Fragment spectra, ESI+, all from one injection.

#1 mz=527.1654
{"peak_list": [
  {"mz": 468.1483, "intensity": 1211},
  {"mz": 436.1304, "intensity": 1332},
  {"mz": 367.1025, "intensity": 1956},
  {"mz": 365.1064, "intensity": 10000, "label": "C12H22NaO11+ loss of C6H10O5"},
  {"mz": 347.0958, "intensity": 7856, "label": "C12H20NaO10+ loss of C6H12O6"},
  {"mz": 343.0056, "intensity": 1522},
  {"mz": 334.1006, "intensity": 1263},
  {"mz": 331.8922, "intensity": 1229},
  {"mz": 329.0786, "intensity": 1920},
  {"mz": 297.0426, "intensity": 1938},
  {"mz": 294.0031, "intensity": 1696},
  {"mz": 291.0916, "intensity": 2008, "label": "C8H19O11+"},
  {"mz": 279.0623, "intensity": 1834},
  {"mz": 272.0716, "intensity": 1764},
  {"mz": 269.0154, "intensity": 1558, "label": "C7H9O11+"},
  {"mz": 268.0772, "intensity": 2112},
  {"mz": 268.0198, "intensity": 1418},
  {"mz": 251.0431, "intensity": 1159},
  {"mz": 247.0475, "intensity": 1159, "label": "C9H11O8+"},
  {"mz": 228.0538, "intensity": 3408},
  {"mz": 225.0030, "intensity": 1610},
  {"mz": 219.0173, "intensity": 4136},
  {"mz": 216.9767, "intensity": 1506},
  {"mz": 204.9811, "intensity": 1194, "label": "C2H5O11+"},
  {"mz": 201.0084, "intensity": 1662},
  {"mz": 191.9977, "intensity": 1506},
  {"mz": 191.0428, "intensity": 1696},
  {"mz": 185.0427, "intensity": 1350},
  {"mz": 185.0217, "intensity": 1418},
  {"mz": 162.9074, "intensity": 1868},
  {"mz": 159.9703, "intensity": 1834},
  {"mz": 156.0372, "intensity": 1626}
]}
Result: Best ion formula, uncertain: C18H32NaO16+. A better scan would help confirm this. RT = 76 s

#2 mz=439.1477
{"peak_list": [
  {"mz": 439.1423, "intensity": 10000, "label": "precursor"},
  {"mz": 347.0935, "intensity": 163},
  {"mz": 278.0952, "intensity": 326},
  {"mz": 277.0892, "intensity": 3113, "label": "C9H18NaO8+ loss of C6H10O5"},
  {"mz": 185.0397, "intensity": 134}
]}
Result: Likely formula C15H28O13 ([M+Na]+, ion C15H28NaO13+). A better scan would help confirm this. RT = 76 s.
Chance of each structure for C15H28O13 [M+Na]+: OCC(O)COC1OC(CO)C(OC2OC(CO)C(O)C(O)C2O)C(O)C1O, p=5%; OCC(O)COC1OC(COC2OC(CO)C(O)C(O)C2O)C(O)C(O)C1O, p=3%; 2-(D-glucopyranosyloxy)-3-hydroxypropyl D-galactopyranoside, OCC(COC1OC(CO)C(O)C(O)C1O)OC1OC(CO)C(O)C(O)C1O, p=3%; OCC1OC(OCC(O)COC2OC(CO)C(O)C(O)C2O)C(O)C(O)C1O, p=3%; something else, p=86%

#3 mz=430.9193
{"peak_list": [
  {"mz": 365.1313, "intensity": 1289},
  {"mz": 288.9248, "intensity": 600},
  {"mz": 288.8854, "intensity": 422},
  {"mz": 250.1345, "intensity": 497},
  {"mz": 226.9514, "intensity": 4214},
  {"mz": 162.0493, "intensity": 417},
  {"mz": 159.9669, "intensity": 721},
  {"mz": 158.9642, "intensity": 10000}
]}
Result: Reads as inorganic or metal-containing ion. RT = 54 s

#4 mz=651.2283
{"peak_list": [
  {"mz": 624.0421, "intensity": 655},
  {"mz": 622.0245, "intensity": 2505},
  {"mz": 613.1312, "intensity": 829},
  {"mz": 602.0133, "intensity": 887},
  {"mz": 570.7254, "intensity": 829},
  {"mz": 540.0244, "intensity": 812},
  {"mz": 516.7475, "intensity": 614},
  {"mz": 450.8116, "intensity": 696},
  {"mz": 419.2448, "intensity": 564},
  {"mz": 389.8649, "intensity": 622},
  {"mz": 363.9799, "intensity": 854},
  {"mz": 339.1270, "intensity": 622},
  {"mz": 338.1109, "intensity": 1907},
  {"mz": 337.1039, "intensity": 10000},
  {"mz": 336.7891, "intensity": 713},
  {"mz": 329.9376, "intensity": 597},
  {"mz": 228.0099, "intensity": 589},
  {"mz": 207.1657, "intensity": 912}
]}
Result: Best ion formula, uncertain: C36H36NaO10+. A better scan would help confirm this. RT = 63 s

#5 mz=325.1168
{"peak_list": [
  {"mz": 276.9805, "intensity": 410},
  {"mz": 223.0614, "intensity": 623, "label": "C11H11O5+ loss of CH10O5"},
  {"mz": 215.9696, "intensity": 553},
  {"mz": 214.9707, "intensity": 506},
  {"mz": 208.9512, "intensity": 605},
  {"mz": 173.9592, "intensity": 667},
  {"mz": 145.0486, "intensity": 2935, "label": "C6H9O4+ loss of C6H12O6"},
  {"mz": 128.0403, "intensity": 1059},
  {"mz": 127.0393, "intensity": 10000, "label": "C6H7O3+ loss of C6H14O7"},
  {"mz": 123.0435, "intensity": 454, "label": "C7H7O2+"},
  {"mz": 116.0421, "intensity": 678},
  {"mz": 115.0409, "intensity": 1660, "label": "C5H7O3+"},
  {"mz": 109.0290, "intensity": 2800, "label": "C6H5O2+"},
  {"mz": 101.0234, "intensity": 751, "label": "C4H5O3+"},
  {"mz": 99.0466, "intensity": 1510},
  {"mz": 97.0311, "intensity": 4038}
]}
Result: Likely formula C12H20O10 ([M+H]+, ion C12H21O10+). A better scan would help confirm this. RT = 70 s

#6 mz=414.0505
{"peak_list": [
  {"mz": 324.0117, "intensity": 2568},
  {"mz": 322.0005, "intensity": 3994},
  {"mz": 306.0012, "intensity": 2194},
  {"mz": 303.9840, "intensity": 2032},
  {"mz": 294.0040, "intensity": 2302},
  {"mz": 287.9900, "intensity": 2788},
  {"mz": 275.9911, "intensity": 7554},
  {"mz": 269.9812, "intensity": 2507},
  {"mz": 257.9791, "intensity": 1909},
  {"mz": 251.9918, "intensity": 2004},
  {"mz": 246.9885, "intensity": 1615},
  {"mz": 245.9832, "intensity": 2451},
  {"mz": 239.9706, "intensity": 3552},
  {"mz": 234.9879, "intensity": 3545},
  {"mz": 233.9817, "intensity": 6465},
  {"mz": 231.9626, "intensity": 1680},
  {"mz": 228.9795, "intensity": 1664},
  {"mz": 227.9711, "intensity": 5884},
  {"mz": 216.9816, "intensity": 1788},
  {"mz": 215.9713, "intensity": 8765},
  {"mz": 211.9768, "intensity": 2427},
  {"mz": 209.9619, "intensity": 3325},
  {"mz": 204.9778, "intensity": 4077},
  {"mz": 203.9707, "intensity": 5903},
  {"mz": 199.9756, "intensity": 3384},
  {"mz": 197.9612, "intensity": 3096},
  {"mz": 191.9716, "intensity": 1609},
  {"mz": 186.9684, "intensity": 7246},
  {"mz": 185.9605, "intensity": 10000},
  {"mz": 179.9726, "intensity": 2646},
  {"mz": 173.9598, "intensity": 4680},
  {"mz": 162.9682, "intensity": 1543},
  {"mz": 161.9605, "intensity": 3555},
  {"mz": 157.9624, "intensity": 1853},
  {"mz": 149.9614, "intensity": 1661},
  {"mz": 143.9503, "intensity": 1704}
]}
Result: Reads as inorganic or metal-containing ion. RT = 72 s

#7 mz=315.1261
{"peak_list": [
  {"mz": 150.0640, "intensity": 1970},
  {"mz": 149.0596, "intensity": 10000, "label": "C9H9O2+ loss of C9H10O3"},
  {"mz": 106.0389, "intensity": 824},
  {"mz": 105.0341, "intensity": 2776, "label": "C7H5O+"}
]}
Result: Likely Diethylene glycol dibenzoate, O=C(OCCOCCOC(=O)c1ccccc1)c1ccccc1 or a close isomer (C18H18O5, [M+H]+). RT = 2 s.
Chance of each structure for C18H18O5 [M+H]+: Diethylene glycol dibenzoate, O=C(OCCOCCOC(=O)c1ccccc1)c1ccccc1, p=44%; something else, p=56%

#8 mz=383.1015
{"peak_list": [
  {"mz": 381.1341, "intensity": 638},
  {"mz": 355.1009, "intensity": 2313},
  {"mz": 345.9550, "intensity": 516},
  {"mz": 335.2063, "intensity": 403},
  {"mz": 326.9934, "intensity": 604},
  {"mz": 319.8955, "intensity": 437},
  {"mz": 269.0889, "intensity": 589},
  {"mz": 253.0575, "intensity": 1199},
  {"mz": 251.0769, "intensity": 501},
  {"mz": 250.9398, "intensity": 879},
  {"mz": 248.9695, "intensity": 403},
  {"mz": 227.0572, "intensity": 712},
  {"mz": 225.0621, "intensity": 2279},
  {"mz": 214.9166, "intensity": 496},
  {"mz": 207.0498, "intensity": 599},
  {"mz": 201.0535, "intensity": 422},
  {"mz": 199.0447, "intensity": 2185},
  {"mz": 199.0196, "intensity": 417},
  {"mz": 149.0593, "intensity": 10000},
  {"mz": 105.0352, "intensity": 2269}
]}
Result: Ranked ion formulas (unconfirmed): C17H19O10+ (71% of fragment height). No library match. RT = 51 s

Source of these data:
Source given for the study: Colostethus panamansis
Acquired on: maXis
Setting: ventral skin
Medium: R2A broth
Extract: ethyl acetate
Dataset: 3D molecular cartography of the Panamanian rocket frog Colostethus panamansis (Dendrobatidae)
Keywords: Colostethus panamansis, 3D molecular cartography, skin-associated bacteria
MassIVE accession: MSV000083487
